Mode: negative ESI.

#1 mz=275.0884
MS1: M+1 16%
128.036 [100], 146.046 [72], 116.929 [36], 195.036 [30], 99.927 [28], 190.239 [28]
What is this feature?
Ion formula C10H15N2O7-; adduct and structure open. Likely class: Carboxylic acids and derivatives. This scan alone may not settle the call. (p = 0.97). RT = 848 s Energy setting: 77.
Peak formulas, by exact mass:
  128.036: C5H6NO3-
  146.046: C5H8NO4-

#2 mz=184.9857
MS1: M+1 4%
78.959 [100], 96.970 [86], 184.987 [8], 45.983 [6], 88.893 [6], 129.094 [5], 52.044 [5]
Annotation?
Tentatively 3-phosphoglyceric acid, O=C(O)C(O)COP(=O)(O)O (C3H7O7P, [M-H]-). (p = 0.53). RT = 848 s Energy setting: 77.
Peak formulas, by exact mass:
  78.959: O3P-
  96.970: H2O4P- (C3H4O3 lost)
  184.987: C3H6O7P- precursor
Possible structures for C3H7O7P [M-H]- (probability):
  3-phosphoglyceric acid, O=C(O)C(O)COP(=O)(O)O, p=0.53
  2-phosphoglyceric acid, O=C(O)C(CO)OP(=O)(O)O, p=0.20
  something else, p=0.27

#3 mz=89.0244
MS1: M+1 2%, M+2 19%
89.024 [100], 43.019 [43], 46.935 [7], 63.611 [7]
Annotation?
Ion formula C3H5O3-; adduct and structure open. This scan alone may not settle the call. (p = 0.98). RT = 846 s Energy setting: 77.
Peak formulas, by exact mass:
  43.019: C2H3O- (CH2O2 lost)
  89.024: C3H5O3- precursor

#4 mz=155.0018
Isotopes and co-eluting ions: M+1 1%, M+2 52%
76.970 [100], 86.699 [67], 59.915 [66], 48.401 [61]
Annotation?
Ion formula C3H7O5S-; adduct and structure open. This scan alone may not settle the call. RT = 848 s Energy setting: 77.

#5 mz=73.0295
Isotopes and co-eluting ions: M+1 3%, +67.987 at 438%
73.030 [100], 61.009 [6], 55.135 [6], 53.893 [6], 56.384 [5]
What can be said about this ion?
Ion formula C3H5O2-; adduct and structure open. This scan alone may not settle the call. RT = 851 s Energy setting: 77.

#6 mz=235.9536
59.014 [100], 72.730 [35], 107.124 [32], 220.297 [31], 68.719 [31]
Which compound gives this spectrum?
Reads as inorganic or metal-containing ion. This scan alone may not settle the call. (p = 0.78). RT = 852 s Energy setting: 77.

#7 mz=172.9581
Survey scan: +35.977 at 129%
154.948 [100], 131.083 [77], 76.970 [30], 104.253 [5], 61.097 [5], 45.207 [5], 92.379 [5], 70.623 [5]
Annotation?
Ion formula C2H5O5S2-; adduct and structure open. This scan alone may not settle the call. (p = 0.92). RT = 851 s Energy setting: 77.
Peak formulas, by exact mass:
  76.970: CHO2S- (CH4O3S lost)
  154.948: C2H3O4S2- (H2O lost)

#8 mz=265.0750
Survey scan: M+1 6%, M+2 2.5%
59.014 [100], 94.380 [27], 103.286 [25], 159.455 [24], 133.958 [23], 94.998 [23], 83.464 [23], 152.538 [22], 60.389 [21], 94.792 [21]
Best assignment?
Ion formula C10H17O6S-; adduct and structure open. This scan alone may not settle the call. Some main peaks are unassigned, so the spectrum may be mixed. RT = 850 s Energy setting: 77.

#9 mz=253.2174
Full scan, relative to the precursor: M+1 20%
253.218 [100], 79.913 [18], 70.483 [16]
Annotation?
Tentative composition C16H29O2-. This scan alone may not settle the call. RT = 852 s Energy setting: 77.

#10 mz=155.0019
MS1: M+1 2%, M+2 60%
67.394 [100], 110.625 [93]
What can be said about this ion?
Tentative composition C3H7O5S-. This scan alone may not settle the call. RT = 851 s Energy setting: 77.

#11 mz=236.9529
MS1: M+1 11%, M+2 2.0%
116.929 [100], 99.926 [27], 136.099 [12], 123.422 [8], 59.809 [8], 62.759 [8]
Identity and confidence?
Reads as inorganic or metal-containing ion. This scan alone may not settle the call. (p = 0.78). RT = 852 s Energy setting: 77.

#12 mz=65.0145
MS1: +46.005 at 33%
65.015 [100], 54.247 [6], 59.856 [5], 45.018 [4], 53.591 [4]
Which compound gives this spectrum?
Ion formula C3HN2-; adduct and structure open. This ion alone may not settle the call. RT = 849 s Energy setting: 77.

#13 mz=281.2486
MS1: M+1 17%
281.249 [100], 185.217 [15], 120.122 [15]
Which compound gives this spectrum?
Ion formula C18H33O2-; adduct and structure open. This scan alone may not settle the call. RT = 849 s Energy setting: 77.

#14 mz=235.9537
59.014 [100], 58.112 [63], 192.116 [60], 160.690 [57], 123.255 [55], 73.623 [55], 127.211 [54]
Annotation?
Reads as inorganic or metal-containing ion. This scan alone may not settle the call. (p = 0.78). RT = 848 s Energy setting: 77.

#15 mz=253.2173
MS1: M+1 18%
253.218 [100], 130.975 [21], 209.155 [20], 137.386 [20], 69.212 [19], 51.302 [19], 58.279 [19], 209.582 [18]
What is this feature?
Ion formula C16H29O2-; adduct and structure open. This scan alone may not settle the call. RT = 848 s Energy setting: 77.

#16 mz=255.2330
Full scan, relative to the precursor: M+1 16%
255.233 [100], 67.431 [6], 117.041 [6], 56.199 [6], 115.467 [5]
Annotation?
Tentative composition C16H31O2-. This scan alone may not settle the call. RT = 849 s Energy setting: 77.

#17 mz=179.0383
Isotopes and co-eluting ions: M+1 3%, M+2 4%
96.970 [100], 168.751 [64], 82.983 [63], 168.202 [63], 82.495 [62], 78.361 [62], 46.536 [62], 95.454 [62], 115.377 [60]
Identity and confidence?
Tentative composition C6H11O4S-. This scan alone may not settle the call. Some main peaks are unassigned, so the spectrum may be mixed. RT = 846 s Energy setting: 77.

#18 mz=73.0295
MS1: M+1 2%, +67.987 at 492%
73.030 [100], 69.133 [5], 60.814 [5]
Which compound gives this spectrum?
Ion formula C3H5O2-; adduct and structure open. This scan alone may not settle the call. RT = 848 s Energy setting: 77.

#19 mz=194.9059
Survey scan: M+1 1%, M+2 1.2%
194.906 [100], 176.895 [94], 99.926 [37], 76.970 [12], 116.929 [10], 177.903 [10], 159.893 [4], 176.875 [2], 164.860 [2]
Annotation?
Reads as inorganic or metal-containing ion. (p = 0.80). RT = 848 s Energy setting: 77.

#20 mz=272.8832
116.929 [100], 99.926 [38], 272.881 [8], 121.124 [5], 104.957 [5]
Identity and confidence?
Reads as inorganic or metal-containing ion. (p = 0.65). RT = 848 s Energy setting: 77.

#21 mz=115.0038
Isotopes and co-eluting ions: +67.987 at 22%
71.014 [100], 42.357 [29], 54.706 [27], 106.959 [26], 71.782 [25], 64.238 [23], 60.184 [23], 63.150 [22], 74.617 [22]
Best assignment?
Ion formula C4H3O4-; adduct and structure open. This scan alone may not settle the call. Some main peaks are unassigned, so the spectrum may be mixed. RT = 847 s Energy setting: 77.

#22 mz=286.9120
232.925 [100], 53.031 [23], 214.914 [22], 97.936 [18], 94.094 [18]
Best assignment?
Reads as inorganic or metal-containing ion. (p = 0.65). RT = 850 s Energy setting: 77.

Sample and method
Acquired on: Thermo Orbitrap Exploris 240
Run type: pooled QC
Run details: material: Bacterial cells
Title: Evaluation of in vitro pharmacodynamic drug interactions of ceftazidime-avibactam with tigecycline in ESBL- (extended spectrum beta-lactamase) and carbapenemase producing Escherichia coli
